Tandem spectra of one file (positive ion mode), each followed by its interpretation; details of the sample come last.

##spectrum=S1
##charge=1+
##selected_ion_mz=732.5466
89.0597(100) "C4H9O2+"
133.0859(44) "C6H13O3+"
732.5477(40) "C36H78NO13+ precursor"
57.0703(22) "C4H9+"
71.0858(21) "C5H11+"
85.1013(12) "C6H13+"
117.0910(11) "C6H13O2+"
177.1122(9) "C8H17O4+"
73.0650(9) "C4H9O+"
87.0441(4) "C4H7O2+"
//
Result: Tentatively CCCCCCCCCCCCOCCOCCOCCOCCOCCOCCOCCOCCOCCOCCOCCOCCO or a related isomer (C36H74O13, [M+NH4]+). (p = 0.54). It comes off at 324 s.
Structure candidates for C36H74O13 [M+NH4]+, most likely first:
54% CCCCCCCCCCCCOCCOCCOCCOCCOCCOCCOCCOCCOCCOCCOCCOCCO
46% none of these

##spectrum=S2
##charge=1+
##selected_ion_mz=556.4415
89.0598(100) "C4H9O2+"
556.4421(70) "C28H62NO9+ precursor"
133.0859(50) "C6H13O3+"
71.0858(22) "C5H11+"
57.0703(22) "C4H9+"
539.4154(21) "C28H59O9+ (loss of NH3)"
85.1013(16) "C6H13+"
177.1122(10) "C8H17O4+"
311.2937(8)
371.2281(8) "C16H35O9+ (loss of C12H27N)"
87.0442(5) "C4H7O2+"
447.3467(5)
73.0651(4) "C4H9O+"
283.2627(4) "C18H35O2+"
//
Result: Likely Octaethylene glycol monododecyl ether, CCCCCCCCCCCCOCCOCCOCCOCCOCCOCCOCCOCCO or a close isomer (C28H58O9, [M+NH4]+). Likely class: Organooxygen compounds. (p = 0.73). It comes off at 327 s.
Structure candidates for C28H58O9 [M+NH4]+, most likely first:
73% Octaethylene glycol monododecyl ether, CCCCCCCCCCCCOCCOCCOCCOCCOCCOCCOCCOCCO
27% none of these

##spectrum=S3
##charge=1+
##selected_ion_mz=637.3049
637.3059(100) "C33H51O8P2+ precursor"
337.0234(47) "C11H15O8P2+"
581.2432(46) "C29H43O8P2+ (loss of C4H8)"
57.0704(31) "C4H9+"
147.1168(29) "C11H15+"
525.1803(27) "C25H35O8P2+ (loss of C8H16)"
83.0493(22) "C5H7O+"
393.0865(17) "C15H23O8P2+"
239.0468(8) "C11H12O4P+"
469.1176(8) "C21H27O8P2+ (loss of C12H24)"
91.0542(4) "C7H7+"
175.0156(4) "C6H8O4P+"
141.0699(4) "C11H9+"
159.0805(3) "C11H11O+"
227.0470(3) "C10H12O4P+"
163.0156(3) "C5H8O4P+"
413.0554(2) "C17H19O8P2+"
133.1012(2) "C10H13+"
161.1325(2) "C12H17+"
//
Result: Tentative composition C33H51O8P2+. (p = 0.66). It comes off at 337 s.
Structure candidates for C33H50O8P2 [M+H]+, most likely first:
49% CC(C)(C)c1ccc(OP2(=O)OCC3(CO2)COP(=O)(Oc2ccc(C(C)(C)C)cc2C(C)(C)C)OC3)c(C(C)(C)C)c1
51% none of these

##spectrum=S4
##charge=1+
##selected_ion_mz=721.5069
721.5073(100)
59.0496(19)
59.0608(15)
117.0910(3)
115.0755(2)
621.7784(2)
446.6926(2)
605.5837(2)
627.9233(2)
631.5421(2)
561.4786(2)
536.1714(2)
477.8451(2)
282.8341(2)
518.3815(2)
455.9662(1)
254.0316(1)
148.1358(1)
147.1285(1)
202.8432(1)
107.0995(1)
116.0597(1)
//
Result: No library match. No confident formula. Low-mass fragments fit 115.0755 C6H11O2+, 59.0608 C2H7N2+, 59.0496 C3H7O+. It comes off at 340 s.

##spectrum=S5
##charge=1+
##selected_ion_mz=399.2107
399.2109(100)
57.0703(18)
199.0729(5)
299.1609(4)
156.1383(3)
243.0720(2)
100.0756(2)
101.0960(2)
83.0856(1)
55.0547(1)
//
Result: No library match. No confident formula. Low-mass fragments fit 83.0856 C6H11+, 57.0703 C4H9+, 55.0547 C4H7+. It comes off at 342 s.

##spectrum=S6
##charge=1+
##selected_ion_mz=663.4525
495.2655(100) "C30H40O4P+ (loss of C12H24)"
663.4536(92) "C42H64O4P+ precursor"
439.2029(51) "C26H32O4P+"
383.1406(44) "C22H24O4P+"
551.3278(42) "C34H48O4P+ (loss of C8H16)"
607.3913(29) "C38H56O4P+ (loss of C4H8)"
327.0776(29) "C18H16O4P+"
57.0703(22) "C4H9+"
136.0617(10)
//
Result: Likely Tris(2,4-di-tert-butylphenyl)phosphate, CC(C)(C)c1ccc(OP(=O)(Oc2ccc(C(C)(C)C)cc2C(C)(C)C)Oc2ccc(C(C)(C)C)cc2C(C)(C)C)c(C(C)(C)C)c1 or a close isomer (C42H63O4P, [M+H]+). Likely class: Organic phosphoric acids and derivatives. (p = 0.79). It comes off at 344 s.
Structure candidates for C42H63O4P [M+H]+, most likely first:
31% Tris(2,4-di-tert-butylphenyl)phosphate, CC(C)(C)c1ccc(OP(=O)(Oc2ccc(C(C)(C)C)cc2C(C)(C)C)Oc2ccc(C(C)(C)C)cc2C(C)(C)C)c(C(C)(C)C)c1
5% tris(3,5-ditert-butylphenyl) phosphate, CC(C)(C)c1cc(OP(=O)(Oc2cc(C(C)(C)C)cc(C(C)(C)C)c2)Oc2cc(C(C)(C)C)cc(C(C)(C)C)c2)cc(C(C)(C)C)c1
5% tris[2-(2,4,4-trimethylpentan-2-yl)phenyl] phosphate, CC(C)(C)CC(C)(C)c1ccccc1OP(=O)(Oc1ccccc1C(C)(C)CC(C)(C)C)Oc1ccccc1C(C)(C)CC(C)(C)C
59% none of these

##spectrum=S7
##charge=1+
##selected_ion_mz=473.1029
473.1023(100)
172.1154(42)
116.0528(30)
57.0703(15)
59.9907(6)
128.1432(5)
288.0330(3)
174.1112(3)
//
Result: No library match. No confident formula. Low-mass fragments fit 128.1432 C8H18N+, 57.0703 C4H9+. It comes off at 350 s.

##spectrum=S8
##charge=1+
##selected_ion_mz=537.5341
282.2785(100) "C18H36NO+"
537.5349(50) "C34H69N2O2+ precursor"
281.2945(28) "C18H37N2+"
299.3048(20) "C18H39N2O+"
//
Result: Likely N-[2-(hexadecanoylamino)ethyl]hexadecanamide, CCCCCCCCCCCCCCCC(=O)NCCNC(=O)CCCCCCCCCCCCCCC or a close isomer (C34H68N2O2, [M+H]+). Likely class: Fatty Acyls. (p = 0.73). It comes off at 356 s.
Structure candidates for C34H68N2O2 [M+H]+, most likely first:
73% N-[2-(hexadecanoylamino)ethyl]hexadecanamide, CCCCCCCCCCCCCCCC(=O)NCCNC(=O)CCCCCCCCCCCCCCC
4% 2-hexyl-N-[2-(2-hexyldecanoylamino)ethyl]decanamide, CCCCCCCCC(CCCCCC)C(=O)NCCNC(=O)C(CCCCCC)CCCCCCCC
23% none of these

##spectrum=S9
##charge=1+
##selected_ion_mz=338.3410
338.3412(100) "C22H44NO+ precursor"
83.0856(15) "C6H11+"
69.0702(14) "C5H9+"
97.1011(14) "C7H13+"
321.3147(14) "C22H41O+ (loss of NH3)"
303.3037(13) "C22H39+ (loss of H2O + NH3)"
57.0703(10) "C4H9+"
95.0854(9) "C7H11+"
81.0700(9) "C6H9+"
135.1167(8) "C10H15+"
71.0858(8) "C5H11+"
111.1167(8) "C8H15+"
149.1325(7) "C11H17+ (loss of C11H27NO)"
109.1011(6) "C8H13+"
121.1011(6) "C9H13+"
114.0912(5) "C6H12NO+"
85.1012(5) "C6H13+"
100.0756(4) "C5H10NO+"
55.0547(4) "C4H7+"
97.0647(4) "C6H9O+"
111.0803(4) "C7H11O+"
163.1480(4) "C12H19+ (loss of C10H25NO)"
//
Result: Likely formula C22H43NO ([M+H]+, ion C22H44NO+). Likely class: Fatty Acyls. (p = 0.96). It comes off at 370 s.

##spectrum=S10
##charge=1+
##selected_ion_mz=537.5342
282.2785(100) "C18H36NO+"
537.5349(43) "C34H69N2O2+ precursor"
281.2944(26) "C18H37N2+"
299.3048(15) "C18H39N2O+"
//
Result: Likely N-[2-(hexadecanoylamino)ethyl]hexadecanamide, CCCCCCCCCCCCCCCC(=O)NCCNC(=O)CCCCCCCCCCCCCCC or a close isomer (C34H68N2O2, [M+H]+). (p = 0.73). It comes off at 421 s.
Structure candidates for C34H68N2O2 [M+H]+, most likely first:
73% N-[2-(hexadecanoylamino)ethyl]hexadecanamide, CCCCCCCCCCCCCCCC(=O)NCCNC(=O)CCCCCCCCCCCCCCC
4% 2-hexyl-N-[2-(2-hexyldecanoylamino)ethyl]decanamide, CCCCCCCCC(CCCCCC)C(=O)NCCNC(=O)C(CCCCCC)CCCCCCCC
23% none of these

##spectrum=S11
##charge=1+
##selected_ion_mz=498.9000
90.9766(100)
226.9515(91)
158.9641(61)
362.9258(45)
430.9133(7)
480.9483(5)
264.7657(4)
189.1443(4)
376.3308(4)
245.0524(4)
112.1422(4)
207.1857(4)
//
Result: Likely inorganic or metal-containing ion. (p = 0.80). It comes off at 427 s.

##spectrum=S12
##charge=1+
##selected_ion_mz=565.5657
282.2785(100) "C18H36NO+"
310.3095(98) "C20H40NO+"
565.5669(64) "C36H73N2O2+ precursor"
281.2946(27) "C18H37N2+"
309.3256(26) "C20H41N2+"
299.3049(18) "C18H39N2O+"
327.3365(16) "C20H43N2O+"
//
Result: Tentatively N-[2-(hexadecanoylamino)ethyl]octadecanamide, CCCCCCCCCCCCCCCCCC(=O)NCCNC(=O)CCCCCCCCCCCCCCC or a related isomer (C36H72N2O2, [M+H]+). Likely class: Fatty Acyls. (p = 0.52). It comes off at 442 s.
Structure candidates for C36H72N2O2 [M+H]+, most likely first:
52% N-[2-(hexadecanoylamino)ethyl]octadecanamide, CCCCCCCCCCCCCCCCCC(=O)NCCNC(=O)CCCCCCCCCCCCCCC
48% none of these

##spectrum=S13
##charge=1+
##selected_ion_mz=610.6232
565.5667(100) "C36H73N2O2+ (loss of C2H7N)"
282.2786(86) "C18H36NO+"
310.3095(67) "C20H40NO+"
283.2626(64) "C18H35O2+"
309.3253(26) "C20H41N2+"
327.3363(26) "C20H43N2O+"
299.3051(24) "C18H39N2O+"
281.2943(17) "C18H37N2+"
311.2932(13)
610.6277(6) "C38H80N3O2+ precursor"
57.0703(5) "C4H9+"
255.2315(5) "C16H31O2+"
135.0026(5)
240.0646(4)
285.1814(4)
507.9381(4)
121.8830(4)
//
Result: Tentative composition C38H80N3O2+. Another ion of the same compound would help confirm this. (p = 0.58). It comes off at 443 s.

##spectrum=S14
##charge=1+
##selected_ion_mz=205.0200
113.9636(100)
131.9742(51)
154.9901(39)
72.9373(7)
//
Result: Likely inorganic or metal-containing ion. (p = 0.80). It comes off at 465 s.

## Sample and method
Organism or sample type: Methylobacter tundripaludum
MS platform: Q-Exactive
Study design: Non-targeted MS/MS screening of natural products from the methanotroph Methylobacter tundripaludum. Wild type, a knockout mutant and 15N-labelled cultures were analysed, along with chromatographic fractions for structure elucidation.
Preparation in this study: Q-Exactive LC-MS/MS with collision energy 15 or stepped; HPLC fractions of extract re-analysed.
Title: Methylobacter Natural Product Discovery
Tags: Natural Products, Mass spectrometry, MS/MS, Discovery
MassIVE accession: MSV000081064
